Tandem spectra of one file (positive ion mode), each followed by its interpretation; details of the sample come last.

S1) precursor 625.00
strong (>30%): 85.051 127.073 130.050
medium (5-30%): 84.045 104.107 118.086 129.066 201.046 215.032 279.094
Likely inorganic or metal-containing ion. A better scan would help confirm this. Eluted at 27 s.

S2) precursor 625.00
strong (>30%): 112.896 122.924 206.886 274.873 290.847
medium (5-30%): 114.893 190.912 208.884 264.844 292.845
Likely inorganic or metal-containing ion. Eluted at 25 s.

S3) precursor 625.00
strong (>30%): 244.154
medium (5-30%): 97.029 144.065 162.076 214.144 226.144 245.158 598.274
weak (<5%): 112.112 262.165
Likely inorganic or metal-containing ion. A better scan would help confirm this. Eluted at 30 s.

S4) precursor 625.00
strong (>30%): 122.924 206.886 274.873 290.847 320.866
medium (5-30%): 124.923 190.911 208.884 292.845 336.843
Likely inorganic or metal-containing ion. Eluted at 24 s.

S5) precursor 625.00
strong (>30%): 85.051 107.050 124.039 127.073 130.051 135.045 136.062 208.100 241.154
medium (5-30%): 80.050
Likely inorganic or metal-containing ion. A better scan would help confirm this. Eluted at 28 s.

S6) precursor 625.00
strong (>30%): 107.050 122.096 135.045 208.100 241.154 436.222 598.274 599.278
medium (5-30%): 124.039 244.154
Likely inorganic or metal-containing ion. A better scan would help confirm this. Eluted at 29 s.

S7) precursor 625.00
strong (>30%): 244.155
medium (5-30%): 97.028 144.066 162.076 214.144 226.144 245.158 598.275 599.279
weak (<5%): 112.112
Likely inorganic or metal-containing ion. A better scan would help confirm this. Eluted at 30 s.

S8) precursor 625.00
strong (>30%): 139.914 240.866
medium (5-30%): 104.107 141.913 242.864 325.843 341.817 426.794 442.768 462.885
Likely inorganic or metal-containing ion. Eluted at 26 s.

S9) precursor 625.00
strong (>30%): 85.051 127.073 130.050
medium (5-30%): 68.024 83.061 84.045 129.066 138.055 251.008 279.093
Likely inorganic or metal-containing ion. A better scan would help confirm this. Eluted at 27 s.

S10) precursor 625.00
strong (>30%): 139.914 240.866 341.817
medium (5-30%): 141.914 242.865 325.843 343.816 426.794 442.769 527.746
Likely inorganic or metal-containing ion. Eluted at 25 s.

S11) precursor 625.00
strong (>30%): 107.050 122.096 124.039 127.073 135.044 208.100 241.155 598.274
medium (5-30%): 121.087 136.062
Likely inorganic or metal-containing ion. A better scan would help confirm this. Eluted at 28 s.

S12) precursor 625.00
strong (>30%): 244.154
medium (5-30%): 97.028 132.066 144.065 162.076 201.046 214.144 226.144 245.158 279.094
Likely inorganic or metal-containing ion. A better scan would help confirm this. Eluted at 31 s.

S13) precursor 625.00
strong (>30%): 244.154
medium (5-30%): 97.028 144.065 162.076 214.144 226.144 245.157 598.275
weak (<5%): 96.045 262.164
Likely inorganic or metal-containing ion. A better scan would help confirm this. Eluted at 30 s.

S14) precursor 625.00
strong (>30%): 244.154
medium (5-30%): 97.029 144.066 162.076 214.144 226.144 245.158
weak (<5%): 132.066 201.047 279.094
Likely inorganic or metal-containing ion. A better scan would help confirm this. Eluted at 31 s.

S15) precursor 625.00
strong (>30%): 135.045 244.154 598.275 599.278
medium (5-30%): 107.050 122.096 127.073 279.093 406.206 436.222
Likely inorganic or metal-containing ion. A better scan would help confirm this. Eluted at 29 s.

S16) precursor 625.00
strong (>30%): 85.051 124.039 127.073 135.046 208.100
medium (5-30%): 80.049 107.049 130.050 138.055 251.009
Likely inorganic or metal-containing ion. A better scan would help confirm this. Eluted at 28 s.

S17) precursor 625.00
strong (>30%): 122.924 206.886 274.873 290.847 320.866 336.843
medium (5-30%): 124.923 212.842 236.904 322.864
Likely inorganic or metal-containing ion. Eluted at 24 s.

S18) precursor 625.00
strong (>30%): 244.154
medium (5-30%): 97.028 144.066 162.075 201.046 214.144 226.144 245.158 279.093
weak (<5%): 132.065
Likely inorganic or metal-containing ion. A better scan would help confirm this. Eluted at 31 s.

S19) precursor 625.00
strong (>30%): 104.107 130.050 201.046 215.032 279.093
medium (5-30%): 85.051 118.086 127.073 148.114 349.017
Likely inorganic or metal-containing ion. A better scan would help confirm this. Eluted at 27 s.

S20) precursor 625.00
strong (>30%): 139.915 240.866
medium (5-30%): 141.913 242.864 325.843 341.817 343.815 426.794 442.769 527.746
Likely inorganic or metal-containing ion. Eluted at 26 s.

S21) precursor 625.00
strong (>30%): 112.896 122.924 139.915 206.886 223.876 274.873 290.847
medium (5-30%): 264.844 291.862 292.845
Likely inorganic or metal-containing ion. Eluted at 25 s.

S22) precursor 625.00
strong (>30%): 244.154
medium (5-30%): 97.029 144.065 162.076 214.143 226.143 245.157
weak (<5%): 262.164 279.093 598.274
Likely inorganic or metal-containing ion. A better scan would help confirm this. Eluted at 30 s.

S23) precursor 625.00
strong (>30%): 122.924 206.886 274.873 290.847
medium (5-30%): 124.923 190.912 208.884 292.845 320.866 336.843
Likely inorganic or metal-containing ion. Eluted at 24 s.

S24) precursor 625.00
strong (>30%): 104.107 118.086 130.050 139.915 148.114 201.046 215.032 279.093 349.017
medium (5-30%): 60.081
Likely inorganic or metal-containing ion. A better scan would help confirm this. Eluted at 27 s.

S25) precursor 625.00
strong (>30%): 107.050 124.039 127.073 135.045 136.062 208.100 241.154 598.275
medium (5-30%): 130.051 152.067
Likely inorganic or metal-containing ion. A better scan would help confirm this. Eluted at 28 s.

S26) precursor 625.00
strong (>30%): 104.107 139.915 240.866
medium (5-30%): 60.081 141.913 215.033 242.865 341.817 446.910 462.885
Likely inorganic or metal-containing ion. A better scan would help confirm this. Eluted at 26 s.

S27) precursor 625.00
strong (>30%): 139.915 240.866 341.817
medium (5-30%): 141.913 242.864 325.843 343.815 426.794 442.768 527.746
Likely inorganic or metal-containing ion. Eluted at 26 s.

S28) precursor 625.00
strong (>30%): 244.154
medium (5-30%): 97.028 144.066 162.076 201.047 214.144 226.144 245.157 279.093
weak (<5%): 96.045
Likely inorganic or metal-containing ion. A better scan would help confirm this. Eluted at 31 s.

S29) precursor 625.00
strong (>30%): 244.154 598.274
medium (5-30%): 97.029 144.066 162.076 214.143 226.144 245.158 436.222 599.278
Likely inorganic or metal-containing ion. A better scan would help confirm this. Eluted at 29 s.

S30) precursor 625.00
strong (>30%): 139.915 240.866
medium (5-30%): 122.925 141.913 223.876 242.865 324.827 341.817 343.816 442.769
Likely inorganic or metal-containing ion. Eluted at 25 s.

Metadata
Source given for the study: cover crops
Sample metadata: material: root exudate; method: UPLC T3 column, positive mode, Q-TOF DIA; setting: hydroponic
Title: CoverCrop RootExudates LCMS/MS DIA
Keywords: cover crops, root exudates
Accession: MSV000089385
